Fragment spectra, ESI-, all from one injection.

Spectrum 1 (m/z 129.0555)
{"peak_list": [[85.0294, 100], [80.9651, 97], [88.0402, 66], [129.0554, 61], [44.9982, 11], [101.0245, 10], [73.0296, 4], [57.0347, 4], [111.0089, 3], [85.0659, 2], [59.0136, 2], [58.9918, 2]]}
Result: C6H9O3-; most likely C6H10O3 as [M-H]-. No structure assigned. The spectrum may be mixed. Eluted at 1.2 min. Collision energy 30.

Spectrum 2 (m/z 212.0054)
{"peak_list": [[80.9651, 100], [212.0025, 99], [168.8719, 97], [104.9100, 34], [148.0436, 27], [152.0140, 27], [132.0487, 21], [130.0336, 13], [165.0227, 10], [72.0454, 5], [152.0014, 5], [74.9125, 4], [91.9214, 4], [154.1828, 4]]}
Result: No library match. No confident formula. Losses from the precursor: SO3 to 132.0487. Eluted at 1.3 min. Collision energy 30.

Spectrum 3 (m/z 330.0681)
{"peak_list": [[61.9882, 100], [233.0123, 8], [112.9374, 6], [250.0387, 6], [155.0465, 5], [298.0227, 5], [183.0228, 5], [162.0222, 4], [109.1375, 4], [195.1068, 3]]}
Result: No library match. Candidate ion formulas, none certain: C13H17ClN3O3S- (72% of fragment height). Eluted at 1.2 min. Collision energy 30.

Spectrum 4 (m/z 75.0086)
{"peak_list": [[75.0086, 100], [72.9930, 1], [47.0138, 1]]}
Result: The ion is C2H3O3-. This scan alone may not settle the call. Eluted at 1.2 min. Collision energy 30.

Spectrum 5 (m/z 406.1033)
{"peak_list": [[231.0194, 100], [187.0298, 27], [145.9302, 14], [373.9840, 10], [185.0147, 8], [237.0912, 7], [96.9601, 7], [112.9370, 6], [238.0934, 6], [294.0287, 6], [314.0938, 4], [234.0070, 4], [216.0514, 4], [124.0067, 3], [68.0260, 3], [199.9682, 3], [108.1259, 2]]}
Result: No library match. No confident formula. Eluted at 1.2 min. Collision energy 30.

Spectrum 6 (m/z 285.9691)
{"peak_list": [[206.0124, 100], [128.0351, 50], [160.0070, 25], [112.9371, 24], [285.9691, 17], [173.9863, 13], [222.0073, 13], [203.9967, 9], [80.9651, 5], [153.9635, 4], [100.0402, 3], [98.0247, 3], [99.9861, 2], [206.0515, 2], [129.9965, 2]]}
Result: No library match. Candidate ion formulas, none certain: C6H8NO8S2- (95% of fragment height). The first would be C6H9NO8S2 as [M-H]-. Assuming C6H8NO8S2-: fragment formulas: 222.0073 C6H8NO6S-, 206.0124 C6H8NO5S-, 203.9967 C6H6NO5S-, 173.9863 C5H4NO4S-, 160.0070 C5H6NO3S-, 128.0351 C5H6NO3-, 112.9371 HO3S2-, 80.9651 HO3S-. Losses from the precursor: SO3 to 206.0124. Eluted at 1.2 min. Collision energy 30.

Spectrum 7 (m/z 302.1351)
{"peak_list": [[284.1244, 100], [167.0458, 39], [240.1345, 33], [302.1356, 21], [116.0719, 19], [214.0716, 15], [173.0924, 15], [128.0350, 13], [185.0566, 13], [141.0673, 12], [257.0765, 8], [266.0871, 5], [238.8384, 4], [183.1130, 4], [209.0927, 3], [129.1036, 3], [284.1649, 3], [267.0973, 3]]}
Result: [M-H]- of C12H21N3O6; a weak lead is Glu-Gly-Val, CC(C)C(NC(=O)CNC(=O)C(N)CCC(=O)O)C(=O)O or something close to it. (p = 0.51). Eluted at 1.4 min. Collision energy 30.
Assigned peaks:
116.0719: C5H10NO2-
128.0350: C5H6NO3-
141.0673: C6H9N2O2-
167.0458: C7H7N2O3-
173.0924: C7H13N2O3-
185.0566: C7H9N2O4-
214.0716: C9H12NO5-
240.1345: C11H18N3O3-
257.0765: C10H13N2O6-
284.1244: C12H18N3O5-
302.1356: C12H20N3O6- (precursor)
Candidates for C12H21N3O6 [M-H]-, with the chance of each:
Glu-Gly-Val, CC(C)C(NC(=O)CNC(=O)C(N)CCC(=O)O)C(=O)O (0.34)
other (0.66)

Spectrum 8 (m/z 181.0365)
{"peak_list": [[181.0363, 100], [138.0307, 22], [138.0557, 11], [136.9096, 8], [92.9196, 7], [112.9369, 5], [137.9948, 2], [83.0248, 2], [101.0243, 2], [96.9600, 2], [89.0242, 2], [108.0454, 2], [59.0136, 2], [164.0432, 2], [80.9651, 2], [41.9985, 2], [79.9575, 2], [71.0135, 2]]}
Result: C6H5N4O3-; most likely C6H6N4O3 as [M-H]-. No structure assigned. Eluted at 1.2 min. Collision energy 30.

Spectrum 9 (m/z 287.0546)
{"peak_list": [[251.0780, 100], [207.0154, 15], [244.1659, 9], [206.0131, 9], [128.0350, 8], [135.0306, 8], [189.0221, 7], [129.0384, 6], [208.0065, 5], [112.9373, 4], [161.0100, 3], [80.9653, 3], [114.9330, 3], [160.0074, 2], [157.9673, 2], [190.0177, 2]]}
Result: [M+Cl]- of C10H12N4O4; a weak lead is Deoxyinosine, O=c1[nH]cnc2c1ncn2C1CC(O)C(CO)O1 or something close to it. Another ion of the same compound would help confirm this. (p = 0.60). Eluted at 1.1 min. Collision energy 30.
Assigned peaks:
128.0350: C5H6NO3-
135.0306: C5H3N4O-
206.0131: C9H5ClN3O-
251.0780: C10H11N4O4-

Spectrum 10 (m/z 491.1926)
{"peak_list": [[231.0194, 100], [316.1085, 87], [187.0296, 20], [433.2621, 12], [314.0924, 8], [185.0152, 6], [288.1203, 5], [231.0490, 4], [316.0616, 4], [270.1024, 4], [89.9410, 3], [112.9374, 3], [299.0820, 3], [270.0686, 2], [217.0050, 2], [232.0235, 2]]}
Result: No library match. Candidate ion formulas, none certain: C26H27N4O6- (74% of fragment height). Eluted at 1.1 min. Collision energy 30.

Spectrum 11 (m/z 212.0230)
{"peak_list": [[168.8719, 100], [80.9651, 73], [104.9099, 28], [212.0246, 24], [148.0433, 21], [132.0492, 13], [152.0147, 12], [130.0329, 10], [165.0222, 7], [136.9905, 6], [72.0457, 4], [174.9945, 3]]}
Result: Best ion formula, uncertain: C5H10NO6S-. The spectrum may be mixed. Eluted at 1.4 min. Collision energy 30.

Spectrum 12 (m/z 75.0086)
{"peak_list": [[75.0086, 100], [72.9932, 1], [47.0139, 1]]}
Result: Best ion formula, uncertain: C2H3O3-. May be an in-source fragment. Eluted at 1.1 min. Collision energy 30.

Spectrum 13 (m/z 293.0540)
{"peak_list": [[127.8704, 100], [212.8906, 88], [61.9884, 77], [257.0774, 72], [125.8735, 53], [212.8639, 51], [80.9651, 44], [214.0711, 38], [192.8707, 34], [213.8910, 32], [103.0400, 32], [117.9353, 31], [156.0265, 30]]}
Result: The ion is C10H14ClN2O6-. This scan alone may not settle the call. Much of the strong signal is not assigned to this ion. Eluted at 1.3 min. Collision energy 30.

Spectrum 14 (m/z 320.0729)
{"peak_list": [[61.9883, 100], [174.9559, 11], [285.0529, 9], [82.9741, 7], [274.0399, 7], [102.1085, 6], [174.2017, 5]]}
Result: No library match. Candidate ion formulas, none certain: C10H14N3O9- (38% of fragment height). Eluted at 1.4 min. Collision energy 30.

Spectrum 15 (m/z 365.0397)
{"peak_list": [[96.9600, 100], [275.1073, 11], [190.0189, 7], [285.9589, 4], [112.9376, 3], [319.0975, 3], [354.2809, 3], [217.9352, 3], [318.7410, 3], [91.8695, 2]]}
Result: Likely inorganic or metal-containing ion. (p = 0.80). Eluted at 1.2 min. Collision energy 30.

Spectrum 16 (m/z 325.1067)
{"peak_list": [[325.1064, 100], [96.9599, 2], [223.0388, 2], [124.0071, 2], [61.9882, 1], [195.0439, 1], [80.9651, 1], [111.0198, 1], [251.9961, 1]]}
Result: The ion is C11H21N2O7S-. Class: Carboxylic acids and derivatives. This scan alone may not settle the call. (p = 0.97). Eluted at 1.1 min. Collision energy 30.
Assigned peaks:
80.9651: HO3S-
96.9599: HO4S-
111.0198: C4H3N2O2-
124.0071: C2H6NO3S-
195.0439: C5H11N2O4S-
223.0388: C6H11N2O5S-
325.1064: C11H21N2O7S- (precursor)

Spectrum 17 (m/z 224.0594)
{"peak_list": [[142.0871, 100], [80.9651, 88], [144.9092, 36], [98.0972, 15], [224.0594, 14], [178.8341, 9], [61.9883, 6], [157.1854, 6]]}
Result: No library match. No confident formula. Eluted at 1.4 min. Collision energy 30.

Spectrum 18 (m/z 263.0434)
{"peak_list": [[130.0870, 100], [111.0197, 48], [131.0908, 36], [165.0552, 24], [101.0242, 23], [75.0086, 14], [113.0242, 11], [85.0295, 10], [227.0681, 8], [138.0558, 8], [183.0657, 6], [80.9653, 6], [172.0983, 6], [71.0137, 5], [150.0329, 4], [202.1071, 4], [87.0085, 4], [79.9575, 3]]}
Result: Likely deoxyuridine, O=c1ccn(C2CC(O)C(CO)O2)c(=O)[nH]1 (C9H12N2O5, [M+Cl]-). Class: Pyrimidine nucleosides. (p = 0.71). Eluted at 1.1 min. Collision energy 30.
Assigned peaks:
71.0137: C3H3O2-
75.0086: C2H3O3-
85.0295: C4H5O2-
101.0242: C4H5O3-
111.0197: C4H3N2O2- from *n1ccc(=O)[nH]c1=O
130.0870: C6H12NO2-
138.0558: C7H8NO2-
165.0552: C9H9O3-
183.0657: C9H11O4-
Candidates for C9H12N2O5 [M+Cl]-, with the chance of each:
deoxyuridine, O=c1ccn(C2CC(O)C(CO)O2)c(=O)[nH]1 (0.71)
O=c1ccn(C2COC(CO)C2O)c(=O)[nH]1 (0.04)
CC1OC(n2ccc(=O)[nH]c2=O)C(O)C1O (0.03)
other (0.22)

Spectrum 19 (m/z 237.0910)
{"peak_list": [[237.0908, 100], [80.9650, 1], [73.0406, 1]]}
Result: C8H17N2O4S-; most likely C8H18N2O4S as [M-H]-. No structure assigned. This scan alone may not settle the call. (p = 0.83). Eluted at 1.2 min. Collision energy 30.
Assigned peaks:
73.0406: C2H5N2O-
80.9650: HO3S-
237.0908: C8H17N2O4S- (precursor)
Candidates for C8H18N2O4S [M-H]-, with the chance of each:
CCNCCCC(=O)NCCS(=O)(=O)O (in silico) (0.09)
NCCCCCC(=O)NCCS(=O)(=O)O (in silico) (0.04)
other (0.87)

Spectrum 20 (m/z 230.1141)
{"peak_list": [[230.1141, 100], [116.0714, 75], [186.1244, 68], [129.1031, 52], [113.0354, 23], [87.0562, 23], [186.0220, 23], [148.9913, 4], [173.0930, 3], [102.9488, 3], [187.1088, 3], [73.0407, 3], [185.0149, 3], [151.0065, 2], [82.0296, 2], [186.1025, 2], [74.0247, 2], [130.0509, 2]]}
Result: [M-H]- of C9H17N3O4; a weak lead is Gly-Gly-Val, CC(C)C(NC(=O)CNC(=O)CN)C(=O)O or something close to it. Class: Carboxylic acids and derivatives. (p = 0.66). Eluted at 1.1 min. Collision energy 30.
Assigned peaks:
87.0562: C3H7N2O-
113.0354: C4H5N2O2-
116.0714: C5H10NO2-
129.1031: C6H13N2O-
173.0930: C7H13N2O3-
186.1244: C8H16N3O2-
187.1088: C8H15N2O3-
230.1141: C9H16N3O4- (precursor)
Candidates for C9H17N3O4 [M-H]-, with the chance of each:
Gly-Gly-Val, CC(C)C(NC(=O)CNC(=O)CN)C(=O)O (0.66)
other (0.34)

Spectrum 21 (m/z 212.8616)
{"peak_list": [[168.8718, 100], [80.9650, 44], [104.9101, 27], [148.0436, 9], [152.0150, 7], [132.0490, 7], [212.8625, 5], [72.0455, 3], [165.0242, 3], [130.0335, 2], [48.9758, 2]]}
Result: Likely inorganic or metal-containing ion. (p = 0.80). Eluted at 1.3 min. Collision energy 30.

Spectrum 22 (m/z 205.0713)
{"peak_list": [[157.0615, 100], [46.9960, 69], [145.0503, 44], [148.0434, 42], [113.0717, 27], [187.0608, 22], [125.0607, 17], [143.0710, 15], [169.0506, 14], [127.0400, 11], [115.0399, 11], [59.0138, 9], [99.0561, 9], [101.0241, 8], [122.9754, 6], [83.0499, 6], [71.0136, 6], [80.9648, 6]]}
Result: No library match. No confident formula. Losses from the precursor: C2H4O2 to 145.0503. The spectrum may be mixed. Eluted at 1.1 min. Collision energy 30.

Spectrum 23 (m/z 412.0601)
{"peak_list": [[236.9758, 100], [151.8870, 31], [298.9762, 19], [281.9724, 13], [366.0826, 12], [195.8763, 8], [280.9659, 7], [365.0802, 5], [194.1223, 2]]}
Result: Likely inorganic or metal-containing ion. (p = 0.80). Eluted at 1.2 min. Collision energy 30.

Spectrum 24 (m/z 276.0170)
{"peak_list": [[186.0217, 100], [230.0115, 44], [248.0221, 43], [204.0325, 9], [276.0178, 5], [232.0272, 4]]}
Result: Best ion formula, uncertain: C9H10NO7S-. (p = 0.67). Eluted at 1.1 min. Collision energy 30.
Assigned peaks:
186.0217: C7H8NO3S-
204.0325: C7H10NO4S-
230.0115: C8H8NO5S-
248.0221: C8H10NO6S-
276.0178: C9H10NO7S- (precursor)

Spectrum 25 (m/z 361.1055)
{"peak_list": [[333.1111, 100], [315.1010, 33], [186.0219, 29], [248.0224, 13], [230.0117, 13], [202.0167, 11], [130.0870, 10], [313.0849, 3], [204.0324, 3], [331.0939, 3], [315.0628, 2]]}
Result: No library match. No confident formula. Losses from the precursor: CO to 333.1111, CH2O2 to 315.1010. Eluted at 1.1 min. Collision energy 30.

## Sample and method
Organism: Mus musculus
Instrument: Thermo Orbitrap Exploris 120
Preparation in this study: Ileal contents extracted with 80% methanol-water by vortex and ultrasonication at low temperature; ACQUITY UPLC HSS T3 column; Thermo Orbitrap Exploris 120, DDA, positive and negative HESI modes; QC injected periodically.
Sample metadata: extract: 80% methanol-water; material: ileal contents; strain: C57BL/6J; dose: 0 mg/kg; time: 8 weeks; treatment: saline control (gavage)
Project: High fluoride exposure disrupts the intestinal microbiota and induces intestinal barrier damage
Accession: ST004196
